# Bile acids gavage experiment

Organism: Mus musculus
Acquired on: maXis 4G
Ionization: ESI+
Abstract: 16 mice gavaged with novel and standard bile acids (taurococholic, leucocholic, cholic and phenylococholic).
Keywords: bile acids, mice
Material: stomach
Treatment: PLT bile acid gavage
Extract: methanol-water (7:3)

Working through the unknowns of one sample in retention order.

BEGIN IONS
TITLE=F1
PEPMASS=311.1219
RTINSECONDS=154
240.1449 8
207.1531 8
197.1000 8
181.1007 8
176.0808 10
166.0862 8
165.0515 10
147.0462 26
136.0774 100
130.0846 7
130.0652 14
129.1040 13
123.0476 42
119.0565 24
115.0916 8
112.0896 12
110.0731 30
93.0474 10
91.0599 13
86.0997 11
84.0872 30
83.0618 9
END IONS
Best ion formula, uncertain: C14H19N2O6+. Some main peaks are unassigned, so the spectrum may be mixed.

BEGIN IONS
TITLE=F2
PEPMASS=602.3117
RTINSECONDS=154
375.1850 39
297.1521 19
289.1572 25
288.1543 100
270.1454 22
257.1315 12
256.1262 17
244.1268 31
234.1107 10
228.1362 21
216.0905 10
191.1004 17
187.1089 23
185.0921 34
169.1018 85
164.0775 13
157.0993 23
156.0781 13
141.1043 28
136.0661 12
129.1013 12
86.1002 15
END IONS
Best ion formula, uncertain: C25H44N7O10+. Another ion of the same compound would help confirm this.
Peaks: 375.1850: C10H27N6O9+; 297.1521: C8H21N6O6+; 257.1315: C20H17+; 256.1262: C6H18N5O6+; 244.1268: C5H18N5O6+; 234.1107: C9H12N7O+; 216.0905: C12H12N2O2+•; 187.1089: C8H15N2O3+; 185.0921: C8H13N2O3+; 169.1018: C13H13+

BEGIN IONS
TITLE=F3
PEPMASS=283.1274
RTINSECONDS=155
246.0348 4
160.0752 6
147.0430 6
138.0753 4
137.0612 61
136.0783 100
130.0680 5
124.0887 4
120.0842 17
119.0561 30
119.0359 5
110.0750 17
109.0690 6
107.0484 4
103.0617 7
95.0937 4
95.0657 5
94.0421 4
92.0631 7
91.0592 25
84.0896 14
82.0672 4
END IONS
Likely formula C13H18N2O5 ([M+H]+, ion C13H19N2O5+). Some main peaks are unassigned, so the spectrum may be mixed.

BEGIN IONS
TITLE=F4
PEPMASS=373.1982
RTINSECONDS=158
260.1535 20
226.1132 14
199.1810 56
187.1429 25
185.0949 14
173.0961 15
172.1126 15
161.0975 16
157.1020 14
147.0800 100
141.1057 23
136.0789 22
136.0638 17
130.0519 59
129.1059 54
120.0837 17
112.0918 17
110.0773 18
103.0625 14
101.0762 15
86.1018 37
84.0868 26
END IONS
Best ion formula, uncertain: C22H29O5+. Some main peaks are unassigned, so the spectrum may be mixed.

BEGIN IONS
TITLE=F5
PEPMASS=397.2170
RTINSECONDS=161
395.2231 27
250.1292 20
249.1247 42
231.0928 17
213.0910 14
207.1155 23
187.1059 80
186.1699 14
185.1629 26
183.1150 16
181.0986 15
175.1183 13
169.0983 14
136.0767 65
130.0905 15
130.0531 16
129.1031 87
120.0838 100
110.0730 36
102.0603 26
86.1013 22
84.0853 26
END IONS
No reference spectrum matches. No formula scored well. Low-mass fragments fit 136.0767 C8H10NO+, 129.1031 C6H13N2O+.

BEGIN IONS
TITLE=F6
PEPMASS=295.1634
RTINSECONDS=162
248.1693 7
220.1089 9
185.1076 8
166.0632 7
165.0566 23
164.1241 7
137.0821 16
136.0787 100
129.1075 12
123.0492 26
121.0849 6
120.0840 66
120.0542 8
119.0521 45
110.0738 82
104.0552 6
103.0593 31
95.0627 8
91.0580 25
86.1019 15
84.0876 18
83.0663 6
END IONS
Likely formula C15H22N2O4 ([M+H]+, ion C15H23N2O4+). Some main peaks are unassigned, so the spectrum may be mixed.

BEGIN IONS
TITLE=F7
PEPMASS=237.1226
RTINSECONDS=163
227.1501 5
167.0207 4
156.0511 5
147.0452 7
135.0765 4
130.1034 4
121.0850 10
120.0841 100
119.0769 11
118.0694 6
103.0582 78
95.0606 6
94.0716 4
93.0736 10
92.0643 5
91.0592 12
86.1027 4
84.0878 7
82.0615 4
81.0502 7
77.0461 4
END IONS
Likely formula C12H16N2O3 ([M+H]+, ion C12H17N2O3+). Some main peaks are unassigned, so the spectrum may be mixed.

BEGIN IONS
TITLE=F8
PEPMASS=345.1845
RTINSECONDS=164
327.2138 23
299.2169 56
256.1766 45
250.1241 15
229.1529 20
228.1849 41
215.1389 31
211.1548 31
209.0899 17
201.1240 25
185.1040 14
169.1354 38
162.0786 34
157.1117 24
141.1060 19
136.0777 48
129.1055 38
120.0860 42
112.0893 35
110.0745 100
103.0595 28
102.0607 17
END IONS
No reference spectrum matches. No formula scored well.

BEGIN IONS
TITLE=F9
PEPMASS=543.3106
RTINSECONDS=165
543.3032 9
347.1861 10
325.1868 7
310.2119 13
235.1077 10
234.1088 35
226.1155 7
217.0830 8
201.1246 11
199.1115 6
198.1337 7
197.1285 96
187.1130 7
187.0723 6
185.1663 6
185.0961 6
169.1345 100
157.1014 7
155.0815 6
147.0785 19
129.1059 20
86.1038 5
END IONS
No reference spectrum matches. Tentative formulas, best first: C24H43N6O8+ (score 0.09, explains 88%). Low-mass fragments fit 169.1345 C9H17N2O+, 157.1014 C12H13+.

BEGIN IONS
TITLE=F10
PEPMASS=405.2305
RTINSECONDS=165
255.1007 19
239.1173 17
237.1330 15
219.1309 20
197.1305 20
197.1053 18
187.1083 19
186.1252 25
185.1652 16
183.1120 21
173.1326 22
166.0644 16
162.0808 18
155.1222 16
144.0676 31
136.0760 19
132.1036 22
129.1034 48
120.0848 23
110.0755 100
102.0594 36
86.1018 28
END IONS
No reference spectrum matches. No formula scored well. Low-mass fragments fit 173.1326 C13H17+, 136.0760 C8H10NO+.

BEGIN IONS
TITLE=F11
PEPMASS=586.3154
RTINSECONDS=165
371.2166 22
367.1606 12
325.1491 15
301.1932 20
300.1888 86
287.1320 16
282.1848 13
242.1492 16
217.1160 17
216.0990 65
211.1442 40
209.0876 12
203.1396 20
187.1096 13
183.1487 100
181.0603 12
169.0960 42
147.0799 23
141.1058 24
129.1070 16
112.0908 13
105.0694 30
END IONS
Likely formula C25H43N7O9 ([M+H]+, ion C25H44N7O9+). This scan alone may not settle the call.
Peaks: 325.1491: C13H25O9+; 300.1888: C9H26N5O6+; 287.1320: C6H19N6O7+; 282.1848: C19H24NO+; 211.1442: C11H19N2O2+; 209.0876: C5H13N4O5+; 203.1396: C9H19N2O3+; 183.1487: C10H19N2O+; 181.0603: C8H9N2O3+; 169.0960: C6H11N5O+•; 147.0799: C10H11O+; 105.0694: C8H9+

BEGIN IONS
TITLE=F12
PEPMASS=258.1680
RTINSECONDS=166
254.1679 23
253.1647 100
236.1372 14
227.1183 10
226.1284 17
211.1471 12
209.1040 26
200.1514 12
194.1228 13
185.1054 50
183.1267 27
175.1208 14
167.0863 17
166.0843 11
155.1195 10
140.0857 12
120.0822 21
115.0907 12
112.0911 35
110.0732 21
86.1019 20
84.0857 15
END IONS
Best ion formula, uncertain: C13H24NO4+. The call may need more than this one scan. Some main peaks are unassigned, so the spectrum may be mixed.

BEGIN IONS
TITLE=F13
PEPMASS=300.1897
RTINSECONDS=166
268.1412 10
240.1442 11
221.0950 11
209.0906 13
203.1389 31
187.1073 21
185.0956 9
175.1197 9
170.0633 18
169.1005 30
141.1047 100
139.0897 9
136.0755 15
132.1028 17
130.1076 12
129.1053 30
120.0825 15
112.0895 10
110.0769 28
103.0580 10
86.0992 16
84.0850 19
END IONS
Best ion formula, uncertain: C14H26N3O4+. Another ion of the same compound would help confirm this. Some main peaks are unassigned, so the spectrum may be mixed.

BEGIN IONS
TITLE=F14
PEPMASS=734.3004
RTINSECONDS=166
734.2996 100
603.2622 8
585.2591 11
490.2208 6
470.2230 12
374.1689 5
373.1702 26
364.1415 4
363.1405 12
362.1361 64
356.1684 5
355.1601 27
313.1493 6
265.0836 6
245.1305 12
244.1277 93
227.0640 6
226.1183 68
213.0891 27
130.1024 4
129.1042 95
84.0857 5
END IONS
Likely formula C29H47N7O13S ([M+H]+, ion C29H48N7O13S+).
Peaks: 734.2996: C29H48N7O13S+ (precursor); 227.0640: C13H11N2S+; 226.1183: C10H16N3O3+; 213.0891: C10H9N6+

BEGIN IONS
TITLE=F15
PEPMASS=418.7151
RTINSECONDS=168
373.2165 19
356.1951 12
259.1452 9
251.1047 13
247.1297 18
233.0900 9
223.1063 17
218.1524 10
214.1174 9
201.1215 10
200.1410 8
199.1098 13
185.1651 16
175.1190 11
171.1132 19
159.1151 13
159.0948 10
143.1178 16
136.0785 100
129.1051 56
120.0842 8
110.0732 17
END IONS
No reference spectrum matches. No formula scored well. Low-mass fragments fit 171.1132 C8H15N2O2+.

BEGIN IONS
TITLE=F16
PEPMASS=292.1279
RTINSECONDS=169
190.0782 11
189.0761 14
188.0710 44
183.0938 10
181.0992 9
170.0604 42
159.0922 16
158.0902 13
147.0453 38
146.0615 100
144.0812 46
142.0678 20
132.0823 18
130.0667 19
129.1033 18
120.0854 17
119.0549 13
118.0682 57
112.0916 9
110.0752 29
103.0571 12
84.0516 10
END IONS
Likely formula C14H17N3O4 ([M+H]+, ion C14H18N3O4+).

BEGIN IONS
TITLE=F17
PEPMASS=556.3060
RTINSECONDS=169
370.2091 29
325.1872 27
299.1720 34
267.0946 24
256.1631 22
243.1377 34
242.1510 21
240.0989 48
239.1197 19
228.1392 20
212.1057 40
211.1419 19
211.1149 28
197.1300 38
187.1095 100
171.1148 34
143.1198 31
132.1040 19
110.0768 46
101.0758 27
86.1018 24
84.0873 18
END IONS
Likely formula C24H41N7O8 ([M+H]+, ion C24H42N7O8+). This scan alone may not settle the call.
Structure candidates for C24H41N7O8 [M+H]+, most likely first: CCC(C)C(NC(=O)C(N)CC(N)=O)C(=O)NC(C(=O)N1CCCC1C(=O)NC(CC(N)=O)C(=O)O)C(C)C (in silico) 11%; CC(C)CC(NC(=O)C(N)CC(N)=O)C(=O)NC(C(=O)N1CCCC1C(=O)NC(CC(N)=O)C(=O)O)C(C)C (in silico) 4%; CC(NC(=O)CN)C(=O)NC(C(=O)NC(C(=O)N1CCCC1C(=O)NC(CC(N)=O)C(=O)O)C(C)C)C(C)C 3%; something else 82%
Peaks: 370.2091: C16H28N5O5+ loss of C8H14N2O3; 267.0946: C7H15N4O7+; 256.1631: C7H22N5O5+; 243.1377: C16H19O2+; 242.1510: C11H20N3O3+; 228.1392: C15H18NO+

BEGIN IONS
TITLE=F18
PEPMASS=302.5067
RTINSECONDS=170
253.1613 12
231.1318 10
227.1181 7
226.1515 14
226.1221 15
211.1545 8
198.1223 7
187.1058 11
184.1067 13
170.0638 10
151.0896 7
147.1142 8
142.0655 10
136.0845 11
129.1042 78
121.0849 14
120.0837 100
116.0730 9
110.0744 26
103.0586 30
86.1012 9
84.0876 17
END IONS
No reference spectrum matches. No formula scored well.

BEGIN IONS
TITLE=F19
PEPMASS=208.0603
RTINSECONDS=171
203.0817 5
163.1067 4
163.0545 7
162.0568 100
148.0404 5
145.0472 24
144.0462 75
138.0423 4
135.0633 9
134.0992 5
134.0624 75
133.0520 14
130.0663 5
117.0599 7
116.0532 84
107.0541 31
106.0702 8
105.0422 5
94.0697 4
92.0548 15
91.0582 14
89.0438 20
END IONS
Best ion formula, uncertain: C10H10NO4+. Another ion of the same compound would help confirm this. Some main peaks are unassigned, so the spectrum may be mixed.

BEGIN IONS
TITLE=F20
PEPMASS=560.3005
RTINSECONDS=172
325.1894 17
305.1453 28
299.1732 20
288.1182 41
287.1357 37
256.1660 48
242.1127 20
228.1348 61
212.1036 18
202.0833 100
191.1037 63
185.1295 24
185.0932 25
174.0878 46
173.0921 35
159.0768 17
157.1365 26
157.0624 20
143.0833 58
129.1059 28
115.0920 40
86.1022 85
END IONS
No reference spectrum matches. No formula scored well. Low-mass fragments fit 173.0921 C7H13N2O3+, 159.0768 C6H11N2O3+.

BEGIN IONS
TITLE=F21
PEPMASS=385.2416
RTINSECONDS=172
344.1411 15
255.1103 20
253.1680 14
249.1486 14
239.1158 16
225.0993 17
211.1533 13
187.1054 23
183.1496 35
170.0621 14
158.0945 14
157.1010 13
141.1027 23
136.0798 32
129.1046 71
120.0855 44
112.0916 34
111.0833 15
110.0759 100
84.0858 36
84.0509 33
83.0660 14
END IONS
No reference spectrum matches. No formula scored well. Low-mass fragments fit 157.1010 C12H13+, 141.1027 C7H13N2O+.

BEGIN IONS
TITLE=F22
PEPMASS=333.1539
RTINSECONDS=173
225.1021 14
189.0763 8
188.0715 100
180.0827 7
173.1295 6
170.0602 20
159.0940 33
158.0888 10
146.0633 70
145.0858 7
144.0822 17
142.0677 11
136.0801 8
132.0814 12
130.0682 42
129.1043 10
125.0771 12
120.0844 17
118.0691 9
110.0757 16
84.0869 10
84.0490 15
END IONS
Best ion formula, uncertain: C16H21N4O4+. This scan alone may not settle the call. Some main peaks are unassigned, so the spectrum may be mixed.
